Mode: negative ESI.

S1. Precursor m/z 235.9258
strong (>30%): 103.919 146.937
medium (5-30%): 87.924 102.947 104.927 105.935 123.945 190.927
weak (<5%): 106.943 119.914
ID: Reads as inorganic or metal-containing ion. Elutes at 1904 s. CE 30.

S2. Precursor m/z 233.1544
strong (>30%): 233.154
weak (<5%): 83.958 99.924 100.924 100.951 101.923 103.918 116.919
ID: Reads as inorganic or metal-containing ion. Elutes at 1906 s. CE 30.

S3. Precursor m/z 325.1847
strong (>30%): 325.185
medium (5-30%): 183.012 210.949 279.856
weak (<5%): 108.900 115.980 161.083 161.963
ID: Ion C18H29O3S-, likely [M-H]- of C18H30O3S; structure open. Elutes at 1913 s. CE 30.

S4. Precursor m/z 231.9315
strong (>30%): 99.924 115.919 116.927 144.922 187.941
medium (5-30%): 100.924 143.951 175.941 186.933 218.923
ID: Reads as inorganic or metal-containing ion. Elutes at 1926 s. CE 30.

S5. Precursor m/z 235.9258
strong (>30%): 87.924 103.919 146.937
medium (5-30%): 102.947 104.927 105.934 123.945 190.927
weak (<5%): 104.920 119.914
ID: Reads as inorganic or metal-containing ion. Elutes at 1938 s. CE 30.

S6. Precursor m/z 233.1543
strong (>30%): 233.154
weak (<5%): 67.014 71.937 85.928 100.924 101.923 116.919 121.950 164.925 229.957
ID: Reads as inorganic or metal-containing ion. This scan alone may not settle the call. Elutes at 1940 s. CE 30.

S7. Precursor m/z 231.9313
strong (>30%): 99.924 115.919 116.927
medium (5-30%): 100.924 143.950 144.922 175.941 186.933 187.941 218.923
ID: Reads as inorganic or metal-containing ion. Elutes at 1942 s. CE 30.

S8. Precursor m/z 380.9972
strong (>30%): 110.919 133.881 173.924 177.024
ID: Reads as inorganic or metal-containing ion. Elutes at 1948 s. CE 30.

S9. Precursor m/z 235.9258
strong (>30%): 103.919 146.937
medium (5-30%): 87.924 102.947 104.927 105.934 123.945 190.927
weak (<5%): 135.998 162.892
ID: Reads as inorganic or metal-containing ion. Elutes at 1955 s. CE 30.

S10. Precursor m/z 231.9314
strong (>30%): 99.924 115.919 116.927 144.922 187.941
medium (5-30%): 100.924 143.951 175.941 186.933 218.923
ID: Reads as inorganic or metal-containing ion. Elutes at 1959 s. CE 30.

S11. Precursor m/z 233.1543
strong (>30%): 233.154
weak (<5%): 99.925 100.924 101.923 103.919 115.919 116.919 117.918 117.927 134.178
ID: Reads as inorganic or metal-containing ion. This scan alone may not settle the call. Elutes at 1975 s. CE 30.

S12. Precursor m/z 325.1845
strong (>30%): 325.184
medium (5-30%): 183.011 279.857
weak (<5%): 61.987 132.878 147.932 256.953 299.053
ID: Best ion formula, uncertain: C18H29O3S-. This scan alone may not settle the call. Elutes at 1980 s. CE 30.

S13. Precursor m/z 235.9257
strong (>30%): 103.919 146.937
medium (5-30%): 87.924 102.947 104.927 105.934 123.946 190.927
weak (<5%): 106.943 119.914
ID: Reads as inorganic or metal-containing ion. Elutes at 1988 s. CE 30.

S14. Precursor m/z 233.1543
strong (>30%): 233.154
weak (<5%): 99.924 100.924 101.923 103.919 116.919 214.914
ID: Reads as inorganic or metal-containing ion. Elutes at 1992 s. CE 30.

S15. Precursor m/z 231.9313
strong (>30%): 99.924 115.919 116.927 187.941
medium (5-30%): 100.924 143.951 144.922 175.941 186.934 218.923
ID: Reads as inorganic or metal-containing ion. Elutes at 1994 s. CE 30.

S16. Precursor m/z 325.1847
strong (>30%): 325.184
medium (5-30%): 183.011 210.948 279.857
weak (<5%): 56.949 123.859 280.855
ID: Ion C18H29O3S-, likely [M-H]- of C18H30O3S; structure open. Elutes at 1998 s. CE 30.

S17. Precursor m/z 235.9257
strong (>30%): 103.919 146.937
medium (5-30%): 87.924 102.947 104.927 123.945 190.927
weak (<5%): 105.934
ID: Reads as inorganic or metal-containing ion. Elutes at 2005 s. CE 30.

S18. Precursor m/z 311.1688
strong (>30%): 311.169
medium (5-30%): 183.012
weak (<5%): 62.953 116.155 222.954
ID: Best ion formula, uncertain: C17H27O3S-. Elutes at 2007 s. CE 30.

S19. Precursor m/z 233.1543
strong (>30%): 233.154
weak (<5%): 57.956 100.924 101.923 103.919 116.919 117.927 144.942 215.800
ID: Reads as inorganic or metal-containing ion. Elutes at 2009 s. CE 30.

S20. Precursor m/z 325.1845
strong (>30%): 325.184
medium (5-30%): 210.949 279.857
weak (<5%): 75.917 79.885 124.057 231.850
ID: Best ion formula, uncertain: C18H29O3S-. This scan alone may not settle the call. Elutes at 2015 s. CE 30.

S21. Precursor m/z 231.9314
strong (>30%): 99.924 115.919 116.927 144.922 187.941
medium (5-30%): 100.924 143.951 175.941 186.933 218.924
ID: Reads as inorganic or metal-containing ion. Elutes at 2027 s. CE 30.

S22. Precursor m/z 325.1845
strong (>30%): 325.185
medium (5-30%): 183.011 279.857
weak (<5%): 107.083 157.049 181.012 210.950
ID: Ion C18H29O3S-, likely [M-H]- of C18H30O3S; structure open. Elutes at 2031 s. CE 30.

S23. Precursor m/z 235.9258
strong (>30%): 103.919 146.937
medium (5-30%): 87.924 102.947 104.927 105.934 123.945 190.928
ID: Reads as inorganic or metal-containing ion. Elutes at 2038 s. CE 30.

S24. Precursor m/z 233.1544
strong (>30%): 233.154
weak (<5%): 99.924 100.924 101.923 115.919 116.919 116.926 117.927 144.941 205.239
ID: Reads as inorganic or metal-containing ion. Elutes at 2040 s. CE 30.

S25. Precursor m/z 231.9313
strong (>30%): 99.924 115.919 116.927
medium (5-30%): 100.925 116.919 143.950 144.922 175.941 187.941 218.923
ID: Reads as inorganic or metal-containing ion. Elutes at 2044 s. CE 30.

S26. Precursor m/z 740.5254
strong (>30%): 279.233 [C18H31O2-] 281.249 [C18H33O2-]
medium (5-30%): 92.008 98.922 130.906 280.236 282.252 454.894 474.216 483.164
ID: Ion C41H75NO8P-, likely [M-H]- of C41H76NO8P; structure open. Likely class: Glycerophospholipids. This scan alone may not settle the call. Elutes at 2052 s. CE 30.

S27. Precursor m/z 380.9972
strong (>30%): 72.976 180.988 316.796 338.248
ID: Reads as inorganic or metal-containing ion. Elutes at 2052 s. CE 30.

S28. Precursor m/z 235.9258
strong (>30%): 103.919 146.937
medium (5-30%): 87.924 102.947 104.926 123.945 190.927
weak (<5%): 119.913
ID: Reads as inorganic or metal-containing ion. Elutes at 2056 s. CE 30.

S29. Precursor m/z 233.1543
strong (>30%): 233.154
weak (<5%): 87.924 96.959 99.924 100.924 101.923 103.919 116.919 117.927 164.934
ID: Reads as inorganic or metal-containing ion. Elutes at 2058 s. CE 30.

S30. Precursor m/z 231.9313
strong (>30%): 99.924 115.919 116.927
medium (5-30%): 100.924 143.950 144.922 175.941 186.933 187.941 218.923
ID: Reads as inorganic or metal-containing ion. Elutes at 2061 s. CE 30.

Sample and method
Organism listed for the study: Reticulitermes speratus
Mass spectrometer: Q Exactive
This injection: organism: Reticulitermes speratus; tissue: King food; isolate: KF_MT552
Repository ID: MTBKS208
